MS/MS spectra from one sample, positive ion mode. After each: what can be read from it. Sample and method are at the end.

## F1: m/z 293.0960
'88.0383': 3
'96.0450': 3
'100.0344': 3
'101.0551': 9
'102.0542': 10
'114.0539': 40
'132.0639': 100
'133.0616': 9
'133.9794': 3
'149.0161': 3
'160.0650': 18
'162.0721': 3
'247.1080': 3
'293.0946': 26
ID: C10H17N2O8+; most likely C10H16N2O8 as [M+H]+. No structure assigned. Estimated probability 0.93. tR 4.8 min.
Peaks: 102.0542 C4H8NO2+ loss of C6H9NO6; 114.0539 C5H8NO2+ loss of C5H9NO6; 132.0639 C5H10NO3+ loss of C5H7NO5; 293.0946 precursor
Chance of each structure for C10H16N2O8 [M+H]+: EDTA, O=C(O)CN(CCN(CC(=O)O)CC(=O)O)CC(=O)O 0.30; O=CC(O)N(CCN(CC(=O)O)CC(=O)O)CC(=O)O 0.06; CC(=O)ON(CCN(CC(=O)O)CC(=O)O)CC(=O)O 0.04; other 0.60

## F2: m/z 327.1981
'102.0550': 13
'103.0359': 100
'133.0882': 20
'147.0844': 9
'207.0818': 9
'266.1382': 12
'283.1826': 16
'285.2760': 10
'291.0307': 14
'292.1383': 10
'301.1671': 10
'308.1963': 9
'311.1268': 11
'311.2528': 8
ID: Composition C14H31O8+; not identified further. A better scan would help confirm this. Some main peaks are unassigned, so the spectrum may be mixed. tR 5.3 min.

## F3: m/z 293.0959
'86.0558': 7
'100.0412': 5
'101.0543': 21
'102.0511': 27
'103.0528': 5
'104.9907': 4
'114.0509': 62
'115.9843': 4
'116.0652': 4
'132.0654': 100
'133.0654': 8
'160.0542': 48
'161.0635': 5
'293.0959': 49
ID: C10H17N2O8+; most likely C10H16N2O8 as [M+H]+. No structure assigned. tR 4.8 min.

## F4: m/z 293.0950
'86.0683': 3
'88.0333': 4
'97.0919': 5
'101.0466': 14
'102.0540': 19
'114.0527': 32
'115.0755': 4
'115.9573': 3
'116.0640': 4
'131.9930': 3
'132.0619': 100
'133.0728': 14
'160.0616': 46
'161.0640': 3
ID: Best ion formula, uncertain: C10H17N2O8+. A better scan would help confirm this. tR 4.8 min.

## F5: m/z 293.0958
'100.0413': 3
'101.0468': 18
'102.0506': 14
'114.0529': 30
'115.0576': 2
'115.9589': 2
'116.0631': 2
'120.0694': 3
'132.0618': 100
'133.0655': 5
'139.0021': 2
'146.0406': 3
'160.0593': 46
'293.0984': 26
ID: Composition C10H17N2O8+; not identified further. A better scan would help confirm this. tR 4.2 min.

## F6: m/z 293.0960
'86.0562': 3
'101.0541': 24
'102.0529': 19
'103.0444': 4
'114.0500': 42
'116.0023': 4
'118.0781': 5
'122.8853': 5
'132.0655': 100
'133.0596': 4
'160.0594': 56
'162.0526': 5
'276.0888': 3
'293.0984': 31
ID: [M+H]+ of C10H16N2O8; best candidate, uncertain: EDTA, O=C(O)CN(CCN(CC(=O)O)CC(=O)O)CC(=O)O. Likely class: Carboxylic acids and derivatives. A better scan would help confirm this. Estimated probability 0.57. tR 4.7 min.
Peaks: 132.0655 C5H10NO3+ loss of C5H7NO5; 133.0596 C4H9N2O3+ loss of C6H8O5; 160.0594 C6H10NO4+ loss of C4H7NO4; 293.0984 precursor
Chance of each structure for C10H16N2O8 [M+H]+: EDTA, O=C(O)CN(CCN(CC(=O)O)CC(=O)O)CC(=O)O 0.57; other 0.43

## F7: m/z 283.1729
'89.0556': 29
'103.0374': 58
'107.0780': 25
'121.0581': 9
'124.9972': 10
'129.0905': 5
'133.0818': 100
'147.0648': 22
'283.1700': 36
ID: Composition C12H27O7+; not identified further. Some main peaks are unassigned, so the spectrum may be mixed. tR 5.1 min.

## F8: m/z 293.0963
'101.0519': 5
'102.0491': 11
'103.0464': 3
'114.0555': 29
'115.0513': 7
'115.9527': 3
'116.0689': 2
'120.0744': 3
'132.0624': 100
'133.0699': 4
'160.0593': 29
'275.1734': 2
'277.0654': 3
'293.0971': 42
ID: Best ion formula, uncertain: C10H17N2O8+. A better scan would help confirm this. tR 4.9 min.

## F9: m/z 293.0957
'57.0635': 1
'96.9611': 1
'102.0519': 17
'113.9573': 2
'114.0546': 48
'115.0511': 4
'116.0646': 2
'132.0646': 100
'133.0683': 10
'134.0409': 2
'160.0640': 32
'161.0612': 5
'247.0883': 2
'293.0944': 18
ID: Likely EDTA, O=C(O)CN(CCN(CC(=O)O)CC(=O)O)CC(=O)O (C10H16N2O8, [M+H]+). Likely class: Carboxylic acids and derivatives. A better scan would help confirm this. Estimated probability 0.88. tR 4.1 min.
Peaks: 114.0546 C5H8NO2+ loss of C5H9NO6; 132.0646 C5H10NO3+ loss of C5H7NO5; 293.0944 precursor
Chance of each structure for C10H16N2O8 [M+H]+: EDTA, O=C(O)CN(CCN(CC(=O)O)CC(=O)O)CC(=O)O 0.88; other 0.12

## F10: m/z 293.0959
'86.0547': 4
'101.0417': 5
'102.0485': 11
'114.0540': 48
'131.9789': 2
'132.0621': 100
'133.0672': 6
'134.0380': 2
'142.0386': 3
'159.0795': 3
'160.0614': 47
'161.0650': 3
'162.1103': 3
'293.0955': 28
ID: Composition C10H17N2O8+; not identified further. A better scan would help confirm this. tR 4.2 min.

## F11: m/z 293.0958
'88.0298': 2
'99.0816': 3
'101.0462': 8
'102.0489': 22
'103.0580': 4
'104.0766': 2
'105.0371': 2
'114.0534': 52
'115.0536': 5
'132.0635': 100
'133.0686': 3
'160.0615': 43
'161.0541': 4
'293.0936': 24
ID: Best structure, with high confidence: EDTA, O=C(O)CN(CCN(CC(=O)O)CC(=O)O)CC(=O)O (C10H16N2O8, [M+H]+). tR 4.0 min.

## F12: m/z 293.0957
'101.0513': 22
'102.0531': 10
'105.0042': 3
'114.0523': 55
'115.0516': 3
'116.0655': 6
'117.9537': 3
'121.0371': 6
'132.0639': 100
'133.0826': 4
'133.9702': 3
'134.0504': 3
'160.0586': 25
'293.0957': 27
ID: [M+H]+ of C10H16N2O8; best candidate, uncertain: EDTA, O=C(O)CN(CCN(CC(=O)O)CC(=O)O)CC(=O)O. A better scan would help confirm this. Estimated probability 0.70. tR 4.7 min.
Peaks: 132.0639 C5H10NO3+ loss of C5H7NO5; 160.0586 C6H10NO4+ loss of C4H7NO4; 293.0957 precursor
Chance of each structure for C10H16N2O8 [M+H]+: EDTA, O=C(O)CN(CCN(CC(=O)O)CC(=O)O)CC(=O)O 0.70; O=CC(O)N(CCN(CC(=O)O)CC(=O)O)CC(=O)O 0.04; CC(=O)ON(CCN(CC(=O)O)CC(=O)O)CC(=O)O 0.04; O=COCN(CCN(CC(=O)O)CC(=O)O)CC(=O)O 0.03; other 0.19

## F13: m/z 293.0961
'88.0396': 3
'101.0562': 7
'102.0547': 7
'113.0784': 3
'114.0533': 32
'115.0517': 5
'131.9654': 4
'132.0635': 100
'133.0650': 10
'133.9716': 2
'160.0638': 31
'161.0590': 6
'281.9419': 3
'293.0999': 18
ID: Best ion formula, uncertain: C10H17N2O8+. A better scan would help confirm this. tR 4.9 min.

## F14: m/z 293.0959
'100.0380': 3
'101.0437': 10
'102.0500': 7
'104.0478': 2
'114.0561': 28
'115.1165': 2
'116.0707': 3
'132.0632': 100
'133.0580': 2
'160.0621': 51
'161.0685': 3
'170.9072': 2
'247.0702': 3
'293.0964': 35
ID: Composition C10H17N2O8+; not identified further. A better scan would help confirm this. tR 4.1 min.

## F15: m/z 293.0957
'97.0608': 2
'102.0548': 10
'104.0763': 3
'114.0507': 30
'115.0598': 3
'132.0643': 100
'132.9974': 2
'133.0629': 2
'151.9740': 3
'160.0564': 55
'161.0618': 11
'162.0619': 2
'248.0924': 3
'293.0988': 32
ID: Likely EDTA, O=C(O)CN(CCN(CC(=O)O)CC(=O)O)CC(=O)O (C10H16N2O8, [M+H]+). Likely class: Carboxylic acids and derivatives. A better scan would help confirm this. Estimated probability 0.88. tR 4.3 min.
Peaks: 102.0548 C4H8NO2+ loss of C6H9NO6; 132.0643 C5H10NO3+ loss of C5H7NO5; 293.0988 precursor
Chance of each structure for C10H16N2O8 [M+H]+: EDTA, O=C(O)CN(CCN(CC(=O)O)CC(=O)O)CC(=O)O 0.88; other 0.12

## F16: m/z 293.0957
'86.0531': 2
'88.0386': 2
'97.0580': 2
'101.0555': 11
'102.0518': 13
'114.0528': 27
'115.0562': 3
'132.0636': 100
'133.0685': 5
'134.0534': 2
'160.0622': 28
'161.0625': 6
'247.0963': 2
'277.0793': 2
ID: Composition C10H17N2O8+; not identified further. A better scan would help confirm this. tR 4.7 min.

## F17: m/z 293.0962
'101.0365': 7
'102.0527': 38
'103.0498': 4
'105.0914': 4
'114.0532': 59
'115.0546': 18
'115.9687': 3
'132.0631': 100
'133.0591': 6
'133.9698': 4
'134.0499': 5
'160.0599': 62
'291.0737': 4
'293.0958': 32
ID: Best structure, with high confidence: EDTA, O=C(O)CN(CCN(CC(=O)O)CC(=O)O)CC(=O)O (C10H16N2O8, [M+H]+). tR 4.4 min.

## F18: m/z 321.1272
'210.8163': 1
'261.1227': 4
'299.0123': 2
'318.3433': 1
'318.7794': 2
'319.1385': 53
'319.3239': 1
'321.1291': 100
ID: Best ion formula, uncertain: C12H26KO7+. Another ion of the same compound would help confirm this. tR 5.1 min.

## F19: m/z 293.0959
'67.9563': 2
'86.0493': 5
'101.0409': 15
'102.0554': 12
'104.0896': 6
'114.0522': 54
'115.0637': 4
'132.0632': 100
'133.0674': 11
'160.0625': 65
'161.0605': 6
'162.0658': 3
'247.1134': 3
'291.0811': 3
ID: Composition C10H17N2O8+; not identified further. A better scan would help confirm this. tR 4.3 min.

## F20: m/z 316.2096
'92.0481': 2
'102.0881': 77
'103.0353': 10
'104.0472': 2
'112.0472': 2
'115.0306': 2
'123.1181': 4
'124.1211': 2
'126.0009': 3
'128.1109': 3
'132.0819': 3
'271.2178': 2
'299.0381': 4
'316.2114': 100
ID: Composition C16H30NO5+; not identified further. A better scan would help confirm this. tR 5.3 min.

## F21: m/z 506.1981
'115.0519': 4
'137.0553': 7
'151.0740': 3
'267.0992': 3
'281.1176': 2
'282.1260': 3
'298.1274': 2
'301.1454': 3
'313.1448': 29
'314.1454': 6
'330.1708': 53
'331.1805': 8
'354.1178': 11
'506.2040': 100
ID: C25H32NO10+; most likely C25H31NO10 as [M+H]+. No structure assigned. Estimated probability 0.86. tR 5.4 min.
Peaks: 151.0740 C9H11O2+; 267.0992 C17H15O3+; 281.1176 C18H17O3+; 313.1448 C22H19NO+•; 330.1708 C19H24NO4+ loss of C6H8O6; 354.1178 C16H20NO8+ loss of C9H12O2; 506.2040 precursor

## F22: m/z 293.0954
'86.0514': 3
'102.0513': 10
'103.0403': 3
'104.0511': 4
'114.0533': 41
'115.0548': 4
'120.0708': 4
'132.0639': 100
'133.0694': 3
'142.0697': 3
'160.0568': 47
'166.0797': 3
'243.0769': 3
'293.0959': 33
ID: [M+H]+ of C10H16N2O8; best candidate, uncertain: EDTA, O=C(O)CN(CCN(CC(=O)O)CC(=O)O)CC(=O)O. A better scan would help confirm this. Estimated probability 0.68. tR 5.0 min.
Peaks: 114.0533 C5H8NO2+ loss of C5H9NO6; 132.0639 C5H10NO3+ loss of C5H7NO5; 293.0959 precursor
Chance of each structure for C10H16N2O8 [M+H]+: EDTA, O=C(O)CN(CCN(CC(=O)O)CC(=O)O)CC(=O)O 0.68; O=CC(O)N(CCN(CC(=O)O)CC(=O)O)CC(=O)O 0.04; CC(=O)ON(CCN(CC(=O)O)CC(=O)O)CC(=O)O 0.04; O=COCN(CCN(CC(=O)O)CC(=O)O)CC(=O)O 0.03; other 0.21

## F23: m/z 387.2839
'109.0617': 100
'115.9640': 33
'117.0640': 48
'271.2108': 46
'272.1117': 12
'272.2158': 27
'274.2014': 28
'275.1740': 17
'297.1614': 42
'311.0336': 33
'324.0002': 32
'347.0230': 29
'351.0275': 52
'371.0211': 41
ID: Best ion formula, uncertain: C25H39O3+. A better scan would help confirm this. tR 4.7 min.

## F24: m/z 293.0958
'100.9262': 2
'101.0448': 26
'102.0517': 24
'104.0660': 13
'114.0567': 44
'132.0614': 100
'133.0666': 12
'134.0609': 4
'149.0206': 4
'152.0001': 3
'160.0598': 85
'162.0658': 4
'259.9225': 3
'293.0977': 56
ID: Composition C10H17N2O8+; not identified further. A better scan would help confirm this. tR 4.6 min.

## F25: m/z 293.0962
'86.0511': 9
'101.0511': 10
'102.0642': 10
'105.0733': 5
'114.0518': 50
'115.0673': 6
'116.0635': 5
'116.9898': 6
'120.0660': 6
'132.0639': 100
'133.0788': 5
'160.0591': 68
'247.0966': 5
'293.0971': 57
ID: Likely EDTA, O=C(O)CN(CCN(CC(=O)O)CC(=O)O)CC(=O)O (C10H16N2O8, [M+H]+). Likely class: Carboxylic acids and derivatives. A better scan would help confirm this. Estimated probability 0.70. tR 4.9 min.
Peaks: 120.0660 C4H10NO3+ loss of C6H7NO5; 132.0639 C5H10NO3+ loss of C5H7NO5; 160.0591 C6H10NO4+ (*CCN(CC(=O)O)CC(=O)O); 293.0971 precursor
Chance of each structure for C10H16N2O8 [M+H]+: EDTA, O=C(O)CN(CCN(CC(=O)O)CC(=O)O)CC(=O)O 0.70; O=CC(O)N(CCN(CC(=O)O)CC(=O)O)CC(=O)O 0.05; other 0.25

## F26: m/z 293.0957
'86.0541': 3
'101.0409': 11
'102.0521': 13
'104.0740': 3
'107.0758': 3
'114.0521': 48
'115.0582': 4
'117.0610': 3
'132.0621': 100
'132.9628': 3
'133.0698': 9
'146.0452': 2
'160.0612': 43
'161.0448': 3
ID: Composition C10H17N2O8+; not identified further. A better scan would help confirm this. tR 4.5 min.

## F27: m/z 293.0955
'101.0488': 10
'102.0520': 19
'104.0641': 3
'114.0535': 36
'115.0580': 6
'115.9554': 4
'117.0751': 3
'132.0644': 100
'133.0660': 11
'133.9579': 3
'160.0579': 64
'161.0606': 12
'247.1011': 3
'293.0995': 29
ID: [M+H]+ of C10H16N2O8; best candidate, uncertain: EDTA, O=C(O)CN(CCN(CC(=O)O)CC(=O)O)CC(=O)O. A better scan would help confirm this. Estimated probability 0.69. tR 4.5 min.
Peaks: 114.0535 C5H8NO2+ loss of C5H9NO6; 132.0644 C5H10NO3+ loss of C5H7NO5; 293.0995 precursor
Chance of each structure for C10H16N2O8 [M+H]+: EDTA, O=C(O)CN(CCN(CC(=O)O)CC(=O)O)CC(=O)O 0.69; O=COCN(CCN(CC(=O)O)CC(=O)O)CC(=O)O 0.04; O=CC(O)N(CCN(CC(=O)O)CC(=O)O)CC(=O)O 0.04; other 0.23

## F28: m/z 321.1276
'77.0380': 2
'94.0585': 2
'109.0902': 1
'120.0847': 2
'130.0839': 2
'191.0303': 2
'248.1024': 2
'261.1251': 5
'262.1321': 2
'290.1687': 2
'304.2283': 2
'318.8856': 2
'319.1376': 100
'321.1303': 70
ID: Best ion formula, uncertain: C12H26KO7+. Another ion of the same compound would help confirm this. tR 5.2 min.

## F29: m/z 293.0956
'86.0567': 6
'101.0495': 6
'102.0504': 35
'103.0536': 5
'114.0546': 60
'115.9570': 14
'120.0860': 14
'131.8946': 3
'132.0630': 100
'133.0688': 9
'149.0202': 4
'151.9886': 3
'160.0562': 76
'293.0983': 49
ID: Composition C10H17N2O8+; not identified further. A better scan would help confirm this. tR 5.1 min.

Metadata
Organism: Homo sapiens
MS platform: micrOTOF-Q II
Study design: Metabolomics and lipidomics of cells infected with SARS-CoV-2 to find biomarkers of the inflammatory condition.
This injection: method: HPLC-MS, micrOTOF-Q II
Dataset: Study on the metabolomics and lipidomics approach of cells infected by SARS-CoV-2 virus (Brazil)
